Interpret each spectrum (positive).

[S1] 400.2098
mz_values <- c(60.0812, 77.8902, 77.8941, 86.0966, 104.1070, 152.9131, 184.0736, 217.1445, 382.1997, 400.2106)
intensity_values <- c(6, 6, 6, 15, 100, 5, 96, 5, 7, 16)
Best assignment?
A weak lead: LPC 8:0;O, C16H34NO8P, [M+H]+. Elutes at 128 s.
Peak assignments: 400.2106 C16H35NO8P+ (precursor) | 382.1997 C16H33NO7P+ loss of H2O | 217.1445 C11H21O4+ loss of C5H14NO4P | 184.0736 C5H15NO4P+ | 104.1070 C5H14NO+ | 86.0966 C5H12N+ | 60.0812 C3H10N+

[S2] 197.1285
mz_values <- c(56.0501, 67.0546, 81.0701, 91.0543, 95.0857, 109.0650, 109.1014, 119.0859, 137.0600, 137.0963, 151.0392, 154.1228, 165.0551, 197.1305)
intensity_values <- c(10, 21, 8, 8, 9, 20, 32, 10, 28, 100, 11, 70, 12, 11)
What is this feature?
Tentative composition C10H17N2O2+. Elutes at 151 s.
Peak assignments: 197.1305 C10H17N2O2+ (precursor) | 154.1228 C9H16NO+ loss of HNCO | 137.0963 C9H13O+ loss of CH4N2O | 137.0600 C8H9O2+ loss of C2H8N2 | 119.0859 C9H11+ loss of CH6N2O2 | 109.1014 C8H13+ loss of C2H4N2O2 | 109.0650 C7H9O+ loss of C3H8N2O | 95.0857 C7H11+ loss of C3H6N2O2 | 91.0543 C7H7+ loss of C3H10N2O2 | 81.0701 C6H9+ loss of C4H8N2O2 | 67.0546 C5H7+ loss of C5H10N2O2 | 56.0501 C3H6N+ loss of C7H11NO2

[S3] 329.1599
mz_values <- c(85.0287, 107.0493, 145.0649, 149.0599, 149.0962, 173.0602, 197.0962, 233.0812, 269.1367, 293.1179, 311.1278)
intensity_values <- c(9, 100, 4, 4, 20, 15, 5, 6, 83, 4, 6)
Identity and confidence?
Tentatively Rhododendrin, CC(CCc1ccc(O)cc1)OC1OC(CO)C(O)C(O)C1O or a related isomer (C16H24O7, [M+H]+). Elutes at 148 s.
Peak assignments: 233.0812 C13H13O4+ loss of C3H12O3 | 197.0962 C14H13O+ loss of C2H12O6 | 173.0602 C11H9O2+ loss of C5H16O5 | 149.0962 C10H13O+ loss of C6H12O6 | 149.0599 C9H9O2+ loss of C7H16O5 | 145.0649 C10H9O+ loss of C6H16O6 | 107.0493 C7H7O+ | 85.0287 C4H5O2+
Possible structures for C16H24O7 [M+H]+ (probability): Rhododendrin, CC(CCc1ccc(O)cc1)OC1OC(CO)C(O)C(O)C1O, p=0.38 | CC(O)CCc1ccc(OC2OC(CO)C(O)C(O)C2O)cc1, p=0.06 | other, p=0.56

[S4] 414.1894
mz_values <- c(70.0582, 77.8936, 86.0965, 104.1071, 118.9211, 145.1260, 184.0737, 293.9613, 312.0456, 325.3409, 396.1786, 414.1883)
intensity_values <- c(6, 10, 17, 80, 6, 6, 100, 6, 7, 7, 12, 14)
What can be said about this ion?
A weak lead: LPC 8:1;O2, C16H32NO9P, [M+H]+. Elutes at 124 s.
Peak assignments: 414.1883 C16H33NO9P+ (precursor) | 396.1786 C16H31NO8P+ loss of H2O | 184.0737 C5H15NO4P+ | 104.1071 C5H14NO+ | 86.0965 C5H12N+

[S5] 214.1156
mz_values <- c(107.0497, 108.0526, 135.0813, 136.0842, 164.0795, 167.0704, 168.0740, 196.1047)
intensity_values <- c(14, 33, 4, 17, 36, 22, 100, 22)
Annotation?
The ion is C11H17O4+. The selected precursor is its M+1 isotope peak. Elutes at 126 s.

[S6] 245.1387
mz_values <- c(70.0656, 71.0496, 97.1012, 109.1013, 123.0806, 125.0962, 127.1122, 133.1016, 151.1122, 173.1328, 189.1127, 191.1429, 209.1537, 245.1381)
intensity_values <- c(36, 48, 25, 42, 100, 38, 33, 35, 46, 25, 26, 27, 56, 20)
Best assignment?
Fragments with one fitting formula: 151.1122 C10H15O+, 127.1122 C8H15O+, 125.0962 C8H13O+, 123.0806 C8H11O+, 109.1013 C8H13+, 97.1012 C7H13+, 71.0496 C4H7O+, 70.0656 C4H8N+. Commonly read as 70.0656 (proline immonium), though other structures fit. Elutes at 151 s.

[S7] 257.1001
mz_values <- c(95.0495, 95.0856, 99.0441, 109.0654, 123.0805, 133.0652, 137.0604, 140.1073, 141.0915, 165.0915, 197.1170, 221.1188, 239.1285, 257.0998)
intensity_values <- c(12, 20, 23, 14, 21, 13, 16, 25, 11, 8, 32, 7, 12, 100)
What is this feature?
Likely formula C10H18O6 ([M+Na]+, ion C10H18NaO6+). Another ion of the same compound would help confirm this. Elutes at 123 s.
Peak assignments: 257.0998 C10H18NaO6+ (precursor) | 165.0915 C10H13O2+ loss of H5NaO4 | 141.0915 C8H13O2+ loss of C2H5NaO4 | 137.0604 C8H9O2+ loss of C2H9NaO4 | 133.0652 C9H9O+ loss of CH9NaO5 | 123.0805 C8H11O+ loss of C2H7NaO5 | 109.0654 C7H9O+ loss of C3H9NaO5 | 99.0441 C5H7O2+ loss of C5H11NaO4 | 95.0856 C7H11+ loss of C3H7NaO6 | 95.0495 C6H7O+ loss of C4H11NaO5

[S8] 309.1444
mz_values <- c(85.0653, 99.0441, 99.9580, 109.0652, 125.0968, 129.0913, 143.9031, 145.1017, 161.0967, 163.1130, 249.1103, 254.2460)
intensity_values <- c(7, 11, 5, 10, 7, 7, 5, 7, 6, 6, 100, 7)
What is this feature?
Fragments with one fitting formula: 145.1017 C11H13+, 129.0913 C7H13O2+, 109.0652 C7H9O+, 99.0441 C5H7O2+, 85.0653 C5H9O+. Elutes at 137 s.

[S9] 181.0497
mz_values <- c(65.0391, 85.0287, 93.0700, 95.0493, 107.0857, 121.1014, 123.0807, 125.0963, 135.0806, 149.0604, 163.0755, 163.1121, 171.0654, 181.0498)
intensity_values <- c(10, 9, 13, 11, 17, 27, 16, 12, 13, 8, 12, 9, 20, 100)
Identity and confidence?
The ion is C9H9O4+. May be an in-source fragment. Elutes at 148 s.

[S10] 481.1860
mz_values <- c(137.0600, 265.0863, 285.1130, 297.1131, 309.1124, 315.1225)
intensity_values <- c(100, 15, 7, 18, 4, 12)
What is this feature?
Tentative composition C27H29O8+. Elutes at 151 s.
Peak assignments: 315.1225 C18H19O5+ loss of C9H10O3 | 309.1124 C19H17O4+ loss of C8H12O4 | 297.1131 C18H17O4+ loss of C9H12O4 | 285.1130 C17H17O4+ loss of C10H12O4 | 265.0863 C17H13O3+ | 137.0600 C8H9O2+

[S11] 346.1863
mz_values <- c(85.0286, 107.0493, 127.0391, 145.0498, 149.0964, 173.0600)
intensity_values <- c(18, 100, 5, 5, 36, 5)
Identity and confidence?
[M+NH4]+ of C16H24O7; probably Rhododendrin, CC(CCc1ccc(O)cc1)OC1OC(CO)C(O)C(O)C1O or a near isomer. Class: Fatty Acyls. Elutes at 146 s.
Peak assignments: 173.0600 C11H9O2+ loss of C5H19NO5 | 149.0964 C10H13O+ loss of C6H15NO6 | 145.0498 C6H9O4+ | 127.0391 C6H7O3+ | 107.0493 C7H7O+ | 85.0286 C4H5O2+
Possible structures for C16H24O7 [M+NH4]+ (probability): Rhododendrin, CC(CCc1ccc(O)cc1)OC1OC(CO)C(O)C(O)C1O, p=0.70 | CC(O)CCc1ccc(OC2OC(CO)C(O)C(O)C2O)cc1, p=0.06 | other, p=0.24

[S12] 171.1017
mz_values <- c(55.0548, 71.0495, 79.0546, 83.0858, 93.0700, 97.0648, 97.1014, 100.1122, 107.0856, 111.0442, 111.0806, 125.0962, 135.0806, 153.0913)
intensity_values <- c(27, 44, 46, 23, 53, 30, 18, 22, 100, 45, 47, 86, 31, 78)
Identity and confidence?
Likely formula C9H14O3 ([M+H]+, ion C9H15O3+). Elutes at 135 s.
Peak assignments: 153.0913 C9H13O2+ loss of H2O | 135.0806 C9H11O+ loss of 2 H2O | 125.0962 C8H13O+ loss of CH2O2 | 111.0806 C7H11O+ loss of C2H4O2 | 111.0442 C6H7O2+ loss of C3H8O | 107.0856 C8H11+ loss of CH2O2 + H2O | 97.1014 C7H13+ loss of C2H2O3 | 97.0648 C6H9O+ loss of C3H6O2 | 93.0700 C7H9+ loss of C2H6O3 | 83.0858 C6H11+ loss of C3H4O3 | 79.0546 C6H7+ loss of C3H8O3 | 71.0495 C4H7O+ loss of C5H8O2 | 55.0548 C4H7+ loss of C5H8O3

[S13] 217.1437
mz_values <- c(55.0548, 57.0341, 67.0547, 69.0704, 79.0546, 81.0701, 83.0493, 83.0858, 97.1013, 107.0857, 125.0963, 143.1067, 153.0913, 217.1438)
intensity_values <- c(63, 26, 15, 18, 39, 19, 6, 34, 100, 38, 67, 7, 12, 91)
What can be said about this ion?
A weak lead: MG 8:0;O, C11H22O5, [M+H-H2O]+. Elutes at 147 s.
Peak assignments: 217.1438 C11H21O4+ (precursor) | 153.0913 C9H13O2+ loss of C2H8O2 | 143.1067 C8H15O2+ loss of C3H6O2 | 125.0963 C8H13O+ loss of C3H8O3 | 107.0857 C8H11+ loss of C3H10O4 | 97.1013 C7H13+ loss of C4H8O4 | 83.0858 C6H11+ loss of C5H10O4 | 83.0493 C5H7O+ loss of C6H14O3 | 81.0701 C6H9+ loss of C5H12O4 | 79.0546 C6H7+ loss of C5H14O4 | 69.0704 C5H9+ loss of C6H12O4 | 67.0547 C5H7+ loss of C6H14O4 | 57.0341 C3H5O+ loss of C8H16O3 | 55.0548 C4H7+ loss of C7H14O4

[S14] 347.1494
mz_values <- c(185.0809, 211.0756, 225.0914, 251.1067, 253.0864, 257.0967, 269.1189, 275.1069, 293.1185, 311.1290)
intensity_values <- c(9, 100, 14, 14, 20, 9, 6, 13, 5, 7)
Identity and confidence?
Tentatively Oc1ccc2cc1-c1cc(ccc1O)CC(O)C(O)CC(O)C(O)C2 or a related isomer (C19H22O6, [M+H]+). Elutes at 133 s.
Peak assignments: 311.1290 C19H19O4+ loss of 2 H2O | 293.1185 C19H17O3+ loss of 3 H2O | 275.1069 C19H15O2+ loss of H8O4 | 257.0967 C19H13O+ loss of H10O5 | 253.0864 C16H13O3+ loss of C3H10O3 | 251.1067 C17H15O2+ loss of C2H8O4 | 225.0914 C15H13O2+ loss of C4H10O4 | 211.0756 C14H11O2+ loss of C5H12O4 | 185.0809 C9H13O4+ loss of C10H10O2
Possible structures for C19H22O6 [M+H]+ (probability): Oc1ccc2cc1-c1cc(ccc1O)CC(O)C(O)CC(O)C(O)C2, p=0.35 | Oc1ccc2cc1-c1cc(ccc1O)CC(O)C(O)C(O)CC(O)C2, p=0.11 | other, p=0.54

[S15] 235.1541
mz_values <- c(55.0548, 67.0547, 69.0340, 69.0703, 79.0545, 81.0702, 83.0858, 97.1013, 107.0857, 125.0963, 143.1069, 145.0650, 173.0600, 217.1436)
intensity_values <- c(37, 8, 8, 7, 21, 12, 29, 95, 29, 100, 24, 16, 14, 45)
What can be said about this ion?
A weak lead: MG 8:0;O, C11H22O5, [M+H]+. Elutes at 154 s.
Peak assignments: 217.1436 C11H21O4+ loss of H2O | 143.1069 C8H15O2+ loss of C3H8O3 | 125.0963 C8H13O+ loss of C3H10O4 | 107.0857 C8H11+ loss of C3H12O5 | 97.1013 C7H13+ loss of C4H10O5 | 83.0858 C6H11+ loss of C5H12O5 | 81.0702 C6H9+ loss of C5H14O5 | 79.0545 C6H7+ loss of C5H16O5 | 69.0703 C5H9+ loss of C6H14O5 | 69.0340 C4H5O+ loss of C7H18O4 | 67.0547 C5H7+ loss of C6H16O5 | 55.0548 C4H7+ loss of C7H16O5

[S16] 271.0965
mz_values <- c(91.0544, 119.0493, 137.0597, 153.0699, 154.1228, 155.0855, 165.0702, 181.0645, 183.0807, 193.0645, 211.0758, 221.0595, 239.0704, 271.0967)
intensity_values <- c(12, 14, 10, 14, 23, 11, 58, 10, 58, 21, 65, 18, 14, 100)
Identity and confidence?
Tentatively COc1cc(C=Cc2ccc(O)c(C=O)c2)ccc1O or a related isomer (C16H14O4, [M+H]+). Class: Stilbenes. Elutes at 147 s.
Peak assignments: 271.0967 C16H15O4+ (precursor) | 239.0704 C15H11O3+ loss of CH4O | 221.0595 C15H9O2+ loss of CH6O2 | 211.0758 C14H11O2+ loss of C2H4O2 | 193.0645 C14H9O+ loss of C2H6O3 | 183.0807 C13H11O+ loss of C3H4O3 | 181.0645 C13H9O+ loss of C3H6O3 | 165.0702 C13H9+ loss of C3H6O4 | 155.0855 C12H11+ loss of C4H4O4 | 153.0699 C12H9+ loss of C4H6O4 | 137.0597 C8H9O2+ loss of C8H6O2 | 119.0493 C8H7O+ loss of C8H8O3 | 91.0544 C7H7+ loss of C9H8O4
Possible structures for C16H14O4 [M+H]+ (probability): COc1cc(C=Cc2ccc(O)c(C=O)c2)ccc1O, p=0.12 | COc1cc(C=Cc2ccc(O)cc2)cc(C=O)c1O (in silico), p=0.05 | other, p=0.83

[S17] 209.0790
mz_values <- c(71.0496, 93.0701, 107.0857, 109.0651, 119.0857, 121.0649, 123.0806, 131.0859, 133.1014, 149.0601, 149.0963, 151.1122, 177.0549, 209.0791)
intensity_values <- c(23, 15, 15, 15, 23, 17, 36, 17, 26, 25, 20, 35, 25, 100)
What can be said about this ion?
Tentative composition C9H14NaO4+. Another ion of the same compound would help confirm this. Elutes at 139 s.
Peak assignments: 209.0791 C9H14NaO4+ (precursor) | 149.0601 C9H9O2+ loss of H5NaO2 | 123.0806 C8H11O+ loss of CH3NaO3 | 121.0649 C8H9O+ loss of CH5NaO3 | 109.0651 C7H9O+ loss of C2H5NaO3 | 107.0857 C8H11+ loss of CH3NaO4 | 93.0701 C7H9+ loss of C2H5NaO4 | 71.0496 C4H7O+ loss of C5H7NaO3

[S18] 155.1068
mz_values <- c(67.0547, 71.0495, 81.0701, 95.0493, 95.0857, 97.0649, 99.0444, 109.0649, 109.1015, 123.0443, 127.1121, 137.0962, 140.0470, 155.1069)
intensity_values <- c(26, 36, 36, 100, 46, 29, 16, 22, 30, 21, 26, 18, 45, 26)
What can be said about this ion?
Likely formula C9H14O2 ([M+H]+, ion C9H15O2+). Elutes at 137 s.
Peak assignments: 155.1069 C9H15O2+ (precursor) | 137.0962 C9H13O+ loss of H2O | 127.1121 C8H15O+ loss of CO | 109.1015 C8H13+ loss of CH2O2 | 109.0649 C7H9O+ loss of C2H6O | 99.0444 C5H7O2+ loss of C4H8 | 97.0649 C6H9O+ loss of C3H6O | 95.0857 C7H11+ loss of C2H4O2 | 95.0493 C6H7O+ loss of C3H8O | 81.0701 C6H9+ loss of C3H6O2 | 71.0495 C4H7O+ loss of C5H8O | 67.0547 C5H7+ loss of C4H8O2

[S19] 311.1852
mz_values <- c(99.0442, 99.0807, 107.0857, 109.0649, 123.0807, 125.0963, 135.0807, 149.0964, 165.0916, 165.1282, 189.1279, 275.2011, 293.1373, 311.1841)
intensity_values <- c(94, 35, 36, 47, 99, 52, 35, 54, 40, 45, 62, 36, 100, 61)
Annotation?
The ion is C17H27O5+. This scan alone may not settle the call. Elutes at 158 s.
Peak assignments: 311.1841 C17H27O5+ (precursor) | 189.1279 C13H17O+ loss of C4H10O4 | 165.1282 C11H17O+ loss of C6H10O4 | 165.0916 C10H13O2+ loss of C7H14O3 | 149.0964 C10H13O+ loss of C7H14O4 | 135.0807 C9H11O+ loss of C8H16O4 | 125.0963 C8H13O+ loss of C9H14O4 | 123.0807 C8H11O+ loss of C9H16O4 | 109.0649 C7H9O+ | 107.0857 C8H11+ | 99.0807 C6H11O+ | 99.0442 C5H7O2+

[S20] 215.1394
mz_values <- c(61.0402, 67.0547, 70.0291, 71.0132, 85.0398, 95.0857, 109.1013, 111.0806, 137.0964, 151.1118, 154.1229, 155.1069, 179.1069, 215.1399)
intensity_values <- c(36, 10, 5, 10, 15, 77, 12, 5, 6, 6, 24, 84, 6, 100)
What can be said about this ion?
Tentatively Dethiobiotin, CC1NC(=O)NC1CCCCCC(=O)O (C10H18N2O3, [M+H]+). Elutes at 145 s.
Peak assignments: 215.1399 C10H19N2O3+ (precursor) | 155.1069 C9H15O2+ loss of CH4N2O | 154.1229 C9H16NO+ loss of CH3NO2 | 137.0964 C9H13O+ loss of CH6N2O2 | 111.0806 C7H11O+ loss of C3H8N2O2 | 109.1013 C8H13+ loss of C2H6N2O3 | 95.0857 C7H11+ loss of C3H8N2O3 | 85.0398 C3H5N2O+ loss of C7H14O2 | 71.0132 C3H3O2+ loss of C7H16N2O | 70.0291 C3H4NO+ loss of C7H15NO2 | 67.0547 C5H7+ loss of C5H12N2O3
Possible structures for C10H18N2O3 [M+H]+ (probability): Dethiobiotin, CC1NC(=O)NC1CCCCCC(=O)O, p=0.59 | other, p=0.41

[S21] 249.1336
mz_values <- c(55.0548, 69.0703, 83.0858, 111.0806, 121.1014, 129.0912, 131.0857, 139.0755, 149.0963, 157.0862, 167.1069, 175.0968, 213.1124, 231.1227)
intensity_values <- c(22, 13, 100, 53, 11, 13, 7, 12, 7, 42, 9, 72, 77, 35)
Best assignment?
A weak lead: MG 8:1;O2, C11H20O6, [M+H]+. Elutes at 152 s.
Peak assignments: 231.1227 C11H19O5+ loss of H2O | 213.1124 C11H17O4+ loss of 2 H2O | 175.0968 C8H15O4+ loss of C3H6O2 | 167.1069 C10H15O2+ loss of CH6O4 | 157.0862 C8H13O3+ loss of C3H8O3 | 149.0963 C10H13O+ loss of CH8O5 | 139.0755 C8H11O2+ loss of C3H10O4 | 131.0857 C10H11+ loss of CH10O6 | 129.0912 C7H13O2+ loss of C4H8O4 | 121.1014 C9H13+ loss of C2H8O6 | 111.0806 C7H11O+ loss of C4H10O5 | 83.0858 C6H11+ loss of C5H10O6 | 69.0703 C5H9+ loss of C6H12O6 | 55.0548 C4H7+ loss of C7H14O6

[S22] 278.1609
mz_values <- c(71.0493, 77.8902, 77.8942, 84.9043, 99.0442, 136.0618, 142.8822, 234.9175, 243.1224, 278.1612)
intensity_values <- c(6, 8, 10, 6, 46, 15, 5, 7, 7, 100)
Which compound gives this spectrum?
Likely formula C12H20O6 ([M+NH4]+, ion C12H24NO6+). This scan alone may not settle the call. Elutes at 133 s.
Peak assignments: 278.1612 C12H24NO6+ (precursor) | 243.1224 C12H19O5+ loss of H2O + NH3 | 99.0442 C5H7O2+ loss of C7H17NO4 | 71.0493 C4H7O+

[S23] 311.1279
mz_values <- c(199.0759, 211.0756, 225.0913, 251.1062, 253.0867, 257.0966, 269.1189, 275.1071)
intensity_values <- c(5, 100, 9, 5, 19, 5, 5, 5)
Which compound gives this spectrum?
Likely formula C19H18O4 ([M+H]+, ion C19H19O4+). Elutes at 133 s.
Peak assignments: 275.1071 C19H15O2+ loss of 2 H2O | 257.0966 C19H13O+ loss of 3 H2O | 253.0867 C16H13O3+ loss of C3H6O | 251.1062 C17H15O2+ loss of C2H4O2 | 225.0913 C15H13O2+ loss of C4H6O2 | 211.0756 C14H11O2+ loss of C5H8O2 | 199.0759 C13H11O2+ loss of C6H8O2
Possible structures for C19H18O4 [M+H]+ (probability): O=C1CCc2ccc(O)c(c2)-c2cc(ccc2O)CCC(=O)C1 (in silico), p=0.11 | O=C1C=CC(O)Cc2ccc(O)c(c2)-c2cc(ccc2O)CC1, p=0.06 | other, p=0.83

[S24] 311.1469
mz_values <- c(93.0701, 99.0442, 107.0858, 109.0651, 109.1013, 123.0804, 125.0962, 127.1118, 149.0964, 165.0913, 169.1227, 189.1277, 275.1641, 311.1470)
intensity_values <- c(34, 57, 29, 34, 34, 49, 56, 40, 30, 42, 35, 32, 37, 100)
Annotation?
Likely formula C14H24O6 ([M+Na]+, ion C14H24NaO6+). Elutes at 159 s.
Peak assignments: 311.1470 C14H24NaO6+ (precursor) | 189.1277 C13H17O+ loss of CH7NaO5 | 169.1227 C10H17O2+ loss of C4H7NaO4 | 165.0913 C10H13O2+ loss of C4H11NaO4 | 149.0964 C10H13O+ loss of C4H11NaO5 | 127.1118 C8H15O+ loss of C6H9NaO5 | 125.0962 C8H13O+ loss of C6H11NaO5 | 123.0804 C8H11O+ loss of C6H13NaO5 | 109.1013 C8H13+ | 109.0651 C7H9O+ | 107.0858 C8H11+ | 99.0442 C5H7O2+ | 93.0701 C7H9+

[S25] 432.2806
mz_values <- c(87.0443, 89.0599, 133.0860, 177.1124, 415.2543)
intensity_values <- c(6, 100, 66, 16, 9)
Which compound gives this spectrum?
[M+NH4]+ of C18H38O10, probably Nonaethylene glycol, OCCOCCOCCOCCOCCOCCOCCOCCOCCO. Elutes at 146 s.
Peak assignments: 415.2543 C18H39O10+ loss of NH3 | 177.1124 C8H17O4+ (*CCOCCOCCOCCO) | 133.0860 C6H13O3+ (*CCOCCOCCO) | 89.0599 C4H9O2+ (*CCOCCO) | 87.0443 C4H7O2+
Possible structures for C18H38O10 [M+NH4]+ (probability): Nonaethylene glycol, OCCOCCOCCOCCOCCOCCOCCOCCOCCO, p=0.88 | other, p=0.12

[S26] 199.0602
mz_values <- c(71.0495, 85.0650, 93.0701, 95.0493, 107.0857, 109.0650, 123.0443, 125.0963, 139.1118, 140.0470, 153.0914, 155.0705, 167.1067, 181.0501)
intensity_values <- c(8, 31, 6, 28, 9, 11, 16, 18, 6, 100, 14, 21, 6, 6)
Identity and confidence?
Tentatively Syringic acid, COc1cc(C(=O)O)cc(OC)c1O or a related isomer (C9H10O5, [M+H]+). Elutes at 148 s.
Peak assignments: 181.0501 C9H9O4+ loss of H2O | 155.0705 C8H11O3+ loss of CO2 | 140.0470 C7H8O3+• | 123.0443 C7H7O2+ loss of C2H4O3 | 109.0650 C7H9O+ loss of C2H2O4 | 95.0493 C6H7O+ loss of C3H4O4 | 93.0701 C7H9+ loss of C2H2O5 | 85.0650 C5H9O+ loss of C4H2O4 | 71.0495 C4H7O+ loss of C5H4O4
Possible structures for C9H10O5 [M+H]+ (probability): Syringic acid, COc1cc(C(=O)O)cc(OC)c1O, p=0.42 | 3-Hydroxy-4,5-dimethoxybenzoic acid, COc1cc(C(=O)O)cc(O)c1OC, p=0.12 | other, p=0.46

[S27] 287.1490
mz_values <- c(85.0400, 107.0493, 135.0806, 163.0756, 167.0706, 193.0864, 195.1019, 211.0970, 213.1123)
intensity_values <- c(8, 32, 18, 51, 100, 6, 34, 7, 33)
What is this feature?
Tentatively COc1cc(CCCO)cc(OC)c1OC(CO)CO (C14H22O6, [M+H]+). Elutes at 140 s.
Peak assignments: 213.1123 C11H17O4+ loss of C3H6O2 | 211.0970 C11H15O4+ loss of C3H8O2 | 195.1019 C11H15O3+ loss of C3H8O3 | 193.0864 C11H13O3+ loss of C3H10O3 | 167.0706 C9H11O3+ loss of C5H12O3 | 135.0806 C9H11O+ loss of C5H12O5 | 107.0493 C7H7O+ loss of C7H16O5
Possible structures for C14H22O6 [M+H]+ (probability): COc1cc(CCCO)cc(OC)c1OC(CO)CO, p=0.67 | other, p=0.33

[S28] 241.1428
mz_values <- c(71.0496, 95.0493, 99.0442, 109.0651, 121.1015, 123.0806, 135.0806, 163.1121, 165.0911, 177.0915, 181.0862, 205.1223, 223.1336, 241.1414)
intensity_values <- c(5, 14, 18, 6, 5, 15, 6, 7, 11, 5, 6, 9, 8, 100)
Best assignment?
Mass differences fit 2 H2O to 205.1223. Fragments with one fitting formula: 163.1121 C11H15O+, 135.0806 C9H11O+, 123.0806 C8H11O+, 121.1015 C9H13+, 109.0651 C7H9O+, 99.0442 C5H7O2+, 95.0493 C6H7O+, 71.0496 C4H7O+. Elutes at 126 s.

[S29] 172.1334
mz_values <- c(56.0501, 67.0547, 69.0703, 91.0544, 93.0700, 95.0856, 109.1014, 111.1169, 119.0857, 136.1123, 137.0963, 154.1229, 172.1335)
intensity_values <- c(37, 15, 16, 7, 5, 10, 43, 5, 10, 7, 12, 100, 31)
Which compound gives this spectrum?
Likely formula C9H17NO2 ([M+H]+, ion C9H18NO2+). Elutes at 150 s.
Peak assignments: 172.1335 C9H18NO2+ (precursor) | 154.1229 C9H16NO+ loss of H2O | 137.0963 C9H13O+ loss of H2O + NH3 | 136.1123 C9H14N+ loss of 2 H2O | 119.0857 C9H11+ loss of 2 H2O + NH3 | 111.1169 C8H15+ loss of CH3NO2 | 109.1014 C8H13+ loss of CH5NO2 | 95.0856 C7H11+ loss of C2H7NO2 | 93.0700 C7H9+ loss of C2H9NO2 | 91.0544 C7H7+ loss of C2H11NO2 | 69.0703 C5H9+ loss of C4H9NO2 | 67.0547 C5H7+ loss of C4H11NO2 | 56.0501 C3H6N+ loss of C6H12O2

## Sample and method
Source: Homo sapiens
Mass spectrometer: Q Exactive
This injection: material: skin swab
Title: Pharm vs Control Skin study
